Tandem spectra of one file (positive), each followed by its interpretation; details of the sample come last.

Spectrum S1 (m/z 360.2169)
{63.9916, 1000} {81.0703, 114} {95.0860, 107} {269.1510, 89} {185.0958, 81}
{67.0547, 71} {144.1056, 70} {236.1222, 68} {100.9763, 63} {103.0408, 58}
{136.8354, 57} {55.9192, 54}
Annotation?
Fragments with one fitting formula: 95.0860 C7H11+, 81.0703 C6H9+, 67.0547 C5H7+. Formula: undetermined. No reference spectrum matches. It comes off at 272 s.

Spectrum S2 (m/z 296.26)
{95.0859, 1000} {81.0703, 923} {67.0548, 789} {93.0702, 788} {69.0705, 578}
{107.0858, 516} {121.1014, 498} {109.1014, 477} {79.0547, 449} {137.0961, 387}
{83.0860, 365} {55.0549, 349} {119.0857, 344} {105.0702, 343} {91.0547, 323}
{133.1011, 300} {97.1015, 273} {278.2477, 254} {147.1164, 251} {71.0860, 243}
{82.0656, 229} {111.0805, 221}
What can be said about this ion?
Fragments with one fitting formula: 137.0961 C9H13O+, 111.0805 C7H11O+, 109.1014 C8H13+, 107.0858 C8H11+, 97.1015 C7H13+, 95.0859 C7H11+, 93.0702 C7H9+, 91.0547 C7H7+, 83.0860 C6H11+, 82.0656 C5H8N+, 81.0703 C6H9+, 79.0547 C6H7+, 71.0860 C5H11+, 69.0705 C5H9+, 67.0548 C5H7+, 55.0549 C4H7+. Formula: undetermined. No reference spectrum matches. It comes off at 275 s.

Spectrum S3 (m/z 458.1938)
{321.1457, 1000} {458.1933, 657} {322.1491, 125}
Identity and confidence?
Formula: undetermined. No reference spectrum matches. It comes off at 277 s.

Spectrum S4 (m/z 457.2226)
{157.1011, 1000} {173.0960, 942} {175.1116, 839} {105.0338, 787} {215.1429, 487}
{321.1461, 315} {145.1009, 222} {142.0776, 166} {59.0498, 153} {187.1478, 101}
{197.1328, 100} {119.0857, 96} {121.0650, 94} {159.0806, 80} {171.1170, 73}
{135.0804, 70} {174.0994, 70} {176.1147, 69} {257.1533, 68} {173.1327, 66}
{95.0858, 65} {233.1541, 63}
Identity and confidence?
Fragments with one fitting formula: 173.1327 C13H17+, 171.1170 C13H15+, 157.1011 C12H13+, 145.1009 C11H13+, 135.0804 C9H11O+, 121.0650 C8H9O+, 119.0857 C9H11+, 95.0858 C7H11+, 59.0498 C3H7O+. Formula: undetermined. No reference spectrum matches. It comes off at 279 s.

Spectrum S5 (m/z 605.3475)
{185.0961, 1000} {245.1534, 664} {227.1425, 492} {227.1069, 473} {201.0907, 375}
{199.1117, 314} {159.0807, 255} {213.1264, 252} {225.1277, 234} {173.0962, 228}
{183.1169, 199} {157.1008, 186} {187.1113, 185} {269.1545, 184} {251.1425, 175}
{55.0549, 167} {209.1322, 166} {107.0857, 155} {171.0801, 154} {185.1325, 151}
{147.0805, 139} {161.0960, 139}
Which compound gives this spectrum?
Fragments with one fitting formula: 107.0857 C8H11+, 55.0549 C4H7+. Formula: undetermined. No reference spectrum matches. It comes off at 286 s.

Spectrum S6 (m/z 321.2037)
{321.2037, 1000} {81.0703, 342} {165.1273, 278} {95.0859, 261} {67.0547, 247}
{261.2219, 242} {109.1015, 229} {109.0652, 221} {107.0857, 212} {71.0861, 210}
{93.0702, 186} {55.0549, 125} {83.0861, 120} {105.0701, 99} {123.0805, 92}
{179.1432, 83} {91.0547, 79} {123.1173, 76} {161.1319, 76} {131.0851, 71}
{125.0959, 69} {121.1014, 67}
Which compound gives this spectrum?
Fragments with one fitting formula: 123.1173 C9H15+, 123.0805 C8H11O+, 109.1015 C8H13+, 109.0652 C7H9O+, 107.0857 C8H11+, 105.0701 C8H9+, 95.0859 C7H11+, 93.0702 C7H9+, 91.0547 C7H7+, 83.0861 C6H11+, 81.0703 C6H9+, 71.0861 C5H11+, 67.0547 C5H7+, 55.0549 C4H7+. Formula: undetermined. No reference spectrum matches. It comes off at 294 s.

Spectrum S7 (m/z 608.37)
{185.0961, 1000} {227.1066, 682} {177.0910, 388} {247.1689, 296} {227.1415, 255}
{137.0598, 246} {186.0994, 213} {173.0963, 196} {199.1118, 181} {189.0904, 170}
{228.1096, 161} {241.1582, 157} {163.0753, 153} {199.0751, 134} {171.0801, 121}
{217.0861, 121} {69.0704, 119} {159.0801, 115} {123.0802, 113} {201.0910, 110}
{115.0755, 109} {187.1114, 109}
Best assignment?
Fragments with one fitting formula: 115.0755 C6H11O2+, 69.0704 C5H9+. Formula: undetermined. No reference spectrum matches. It comes off at 296 s.

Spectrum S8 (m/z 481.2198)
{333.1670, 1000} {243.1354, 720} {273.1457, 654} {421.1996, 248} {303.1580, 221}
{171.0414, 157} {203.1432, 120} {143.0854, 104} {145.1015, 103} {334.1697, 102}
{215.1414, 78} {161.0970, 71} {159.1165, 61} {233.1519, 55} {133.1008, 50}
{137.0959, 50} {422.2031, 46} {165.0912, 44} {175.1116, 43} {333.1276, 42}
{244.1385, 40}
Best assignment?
Fragments with one fitting formula: 159.1165 C12H15+, 145.1015 C11H13+, 143.0854 C11H11+, 133.1008 C10H13+. Formula: undetermined. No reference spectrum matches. It comes off at 304 s.

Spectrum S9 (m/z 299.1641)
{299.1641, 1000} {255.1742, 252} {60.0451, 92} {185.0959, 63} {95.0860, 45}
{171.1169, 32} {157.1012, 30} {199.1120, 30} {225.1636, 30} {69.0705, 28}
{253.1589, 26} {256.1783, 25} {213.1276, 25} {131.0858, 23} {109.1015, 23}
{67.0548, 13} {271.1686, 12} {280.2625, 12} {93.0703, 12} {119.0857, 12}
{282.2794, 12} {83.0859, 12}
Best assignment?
Fragments with one fitting formula: 171.1169 C13H15+, 157.1012 C12H13+, 131.0858 C10H11+, 109.1015 C8H13+, 95.0860 C7H11+, 69.0705 C5H9+, 67.0548 C5H7+, 60.0451 C2H6NO+. Formula: undetermined. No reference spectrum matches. It comes off at 305 s.

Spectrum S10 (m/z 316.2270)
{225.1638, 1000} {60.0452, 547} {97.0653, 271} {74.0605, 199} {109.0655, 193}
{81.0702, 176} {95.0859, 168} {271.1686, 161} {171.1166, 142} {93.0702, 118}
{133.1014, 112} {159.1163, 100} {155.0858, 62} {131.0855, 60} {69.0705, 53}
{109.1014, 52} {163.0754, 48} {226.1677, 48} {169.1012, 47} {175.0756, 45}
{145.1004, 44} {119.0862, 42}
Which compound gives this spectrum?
Fragments with one fitting formula: 171.1166 C13H15+, 155.0858 C12H11+, 133.1014 C10H13+, 131.0855 C10H11+, 109.1014 C8H13+, 109.0655 C7H9O+, 97.0653 C6H9O+, 95.0859 C7H11+, 93.0702 C7H9+, 81.0702 C6H9+, 74.0605 C3H8NO+, 69.0705 C5H9+, 60.0452 C2H6NO+. Formula: undetermined. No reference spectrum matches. It comes off at 311 s.

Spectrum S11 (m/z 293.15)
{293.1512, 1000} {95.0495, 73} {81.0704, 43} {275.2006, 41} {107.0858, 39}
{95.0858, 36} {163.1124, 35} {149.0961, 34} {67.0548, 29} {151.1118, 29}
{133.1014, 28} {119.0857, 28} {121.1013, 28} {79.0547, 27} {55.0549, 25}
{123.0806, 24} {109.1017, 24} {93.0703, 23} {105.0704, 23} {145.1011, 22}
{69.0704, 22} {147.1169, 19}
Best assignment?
Fragments with one fitting formula: 163.1124 C11H15O+, 151.1118 C10H15O+, 149.0961 C10H13O+, 147.1169 C11H15+, 145.1011 C11H13+, 133.1014 C10H13+, 123.0806 C8H11O+, 119.0857 C9H11+, 109.1017 C8H13+, 107.0858 C8H11+, 105.0704 C8H9+, 95.0858 C7H11+, 95.0495 C6H7O+, 93.0703 C7H9+, 81.0704 C6H9+, 79.0547 C6H7+, 69.0704 C5H9+, 67.0548 C5H7+, 55.0549 C4H7+. Formula: undetermined. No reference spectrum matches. It comes off at 311 s.

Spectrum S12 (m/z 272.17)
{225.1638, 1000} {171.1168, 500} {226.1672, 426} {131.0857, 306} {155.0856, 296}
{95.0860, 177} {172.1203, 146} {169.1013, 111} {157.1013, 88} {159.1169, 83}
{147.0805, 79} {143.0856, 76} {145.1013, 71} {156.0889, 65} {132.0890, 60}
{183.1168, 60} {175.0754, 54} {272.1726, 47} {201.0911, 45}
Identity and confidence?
Fragments with one fitting formula: 95.0860 C7H11+. Formula: undetermined. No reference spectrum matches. It comes off at 311 s.

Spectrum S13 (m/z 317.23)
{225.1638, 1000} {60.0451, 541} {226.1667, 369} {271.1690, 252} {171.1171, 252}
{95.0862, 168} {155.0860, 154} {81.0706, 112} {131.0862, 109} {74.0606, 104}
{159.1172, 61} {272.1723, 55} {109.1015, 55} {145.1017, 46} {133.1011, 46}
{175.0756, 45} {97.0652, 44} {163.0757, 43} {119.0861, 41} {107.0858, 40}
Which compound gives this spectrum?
Fragments with one fitting formula: 171.1171 C13H15+, 159.1172 C12H15+, 131.0862 C10H11+, 109.1015 C8H13+, 95.0862 C7H11+, 81.0706 C6H9+, 74.0606 C3H8NO+, 60.0451 C2H6NO+. Formula: undetermined. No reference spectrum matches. It comes off at 311 s.

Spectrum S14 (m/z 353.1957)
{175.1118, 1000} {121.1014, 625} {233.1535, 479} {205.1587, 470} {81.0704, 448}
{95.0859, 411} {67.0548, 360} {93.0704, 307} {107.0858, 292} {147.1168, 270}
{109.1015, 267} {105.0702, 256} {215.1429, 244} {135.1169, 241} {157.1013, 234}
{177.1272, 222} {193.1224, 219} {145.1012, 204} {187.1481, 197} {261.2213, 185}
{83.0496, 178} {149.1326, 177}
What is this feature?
Fragments with one fitting formula: 157.1013 C12H13+, 149.1326 C11H17+, 147.1168 C11H15+, 145.1012 C11H13+, 135.1169 C10H15+, 109.1015 C8H13+, 107.0858 C8H11+, 105.0702 C8H9+, 95.0859 C7H11+, 93.0704 C7H9+, 83.0496 C5H7O+, 81.0704 C6H9+, 67.0548 C5H7+. Formula: undetermined. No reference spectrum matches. It comes off at 312 s.

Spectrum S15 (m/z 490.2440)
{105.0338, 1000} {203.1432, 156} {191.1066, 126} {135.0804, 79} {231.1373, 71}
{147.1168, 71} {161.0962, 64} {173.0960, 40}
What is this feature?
Fragments with one fitting formula: 147.1168 C11H15+, 135.0804 C9H11O+. Formula: undetermined. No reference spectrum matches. It comes off at 322 s.

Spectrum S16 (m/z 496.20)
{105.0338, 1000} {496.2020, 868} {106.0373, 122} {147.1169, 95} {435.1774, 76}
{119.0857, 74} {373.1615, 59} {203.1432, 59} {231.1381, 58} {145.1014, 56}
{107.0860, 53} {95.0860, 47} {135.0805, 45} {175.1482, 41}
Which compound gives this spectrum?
Fragments with one fitting formula: 147.1169 C11H15+, 145.1014 C11H13+, 119.0857 C9H11+, 107.0860 C8H11+. Formula: undetermined. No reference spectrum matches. It comes off at 322 s.

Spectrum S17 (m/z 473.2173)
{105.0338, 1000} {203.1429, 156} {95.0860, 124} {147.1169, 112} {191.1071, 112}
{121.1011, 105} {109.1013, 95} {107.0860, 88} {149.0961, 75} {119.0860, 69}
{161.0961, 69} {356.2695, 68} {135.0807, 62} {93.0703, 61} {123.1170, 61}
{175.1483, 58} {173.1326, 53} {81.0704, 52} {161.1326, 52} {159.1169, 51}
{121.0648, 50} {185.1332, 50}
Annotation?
Fragments with one fitting formula: 173.1326 C13H17+, 161.1326 C12H17+, 159.1169 C12H15+, 149.0961 C10H13O+, 147.1169 C11H15+, 135.0807 C9H11O+, 123.1170 C9H15+, 119.0860 C9H11+, 109.1013 C8H13+, 107.0860 C8H11+, 95.0860 C7H11+, 93.0703 C7H9+, 81.0704 C6H9+. Formula: undetermined. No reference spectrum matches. It comes off at 322 s.

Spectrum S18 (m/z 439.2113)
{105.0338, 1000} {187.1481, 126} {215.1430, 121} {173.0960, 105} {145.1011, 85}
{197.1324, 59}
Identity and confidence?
Fragments with one fitting formula: 145.1011 C11H13+. Formula: undetermined. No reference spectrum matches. It comes off at 335 s.

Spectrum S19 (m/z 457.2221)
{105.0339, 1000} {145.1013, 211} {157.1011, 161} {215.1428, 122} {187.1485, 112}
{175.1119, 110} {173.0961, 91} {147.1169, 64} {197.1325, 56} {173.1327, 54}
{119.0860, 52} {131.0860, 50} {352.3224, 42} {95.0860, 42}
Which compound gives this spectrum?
Fragments with one fitting formula: 173.1327 C13H17+, 157.1011 C12H13+, 147.1169 C11H15+, 145.1013 C11H13+, 131.0860 C10H11+, 119.0860 C9H11+. Formula: undetermined. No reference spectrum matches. It comes off at 336 s.

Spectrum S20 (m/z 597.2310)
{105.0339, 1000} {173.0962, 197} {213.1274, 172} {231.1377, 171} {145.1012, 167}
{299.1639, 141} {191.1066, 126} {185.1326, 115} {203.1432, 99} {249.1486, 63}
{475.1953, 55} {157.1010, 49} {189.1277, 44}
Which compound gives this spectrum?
Fragments with one fitting formula: 145.1012 C11H13+. Formula: undetermined. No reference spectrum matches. It comes off at 336 s.

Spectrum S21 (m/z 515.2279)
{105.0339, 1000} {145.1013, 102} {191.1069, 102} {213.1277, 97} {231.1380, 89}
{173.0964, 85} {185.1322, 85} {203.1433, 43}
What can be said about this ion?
Fragments with one fitting formula: 145.1013 C11H13+. Formula: undetermined. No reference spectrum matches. It comes off at 337 s.

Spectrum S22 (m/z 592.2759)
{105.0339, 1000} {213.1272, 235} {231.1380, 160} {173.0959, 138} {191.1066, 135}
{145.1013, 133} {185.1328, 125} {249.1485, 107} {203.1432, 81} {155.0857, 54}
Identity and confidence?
Fragments with one fitting formula: 155.0857 C12H11+, 145.1013 C11H13+. Formula: undetermined. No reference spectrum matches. It comes off at 337 s.

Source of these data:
Species: Euphorbiaceae
Acquired on: Q-Exactive Plus
Preparation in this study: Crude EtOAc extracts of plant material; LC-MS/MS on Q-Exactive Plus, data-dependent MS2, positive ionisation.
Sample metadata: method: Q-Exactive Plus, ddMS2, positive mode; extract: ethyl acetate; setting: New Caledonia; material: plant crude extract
Data set: New Caledonian Euphorbiaceae part2
Repository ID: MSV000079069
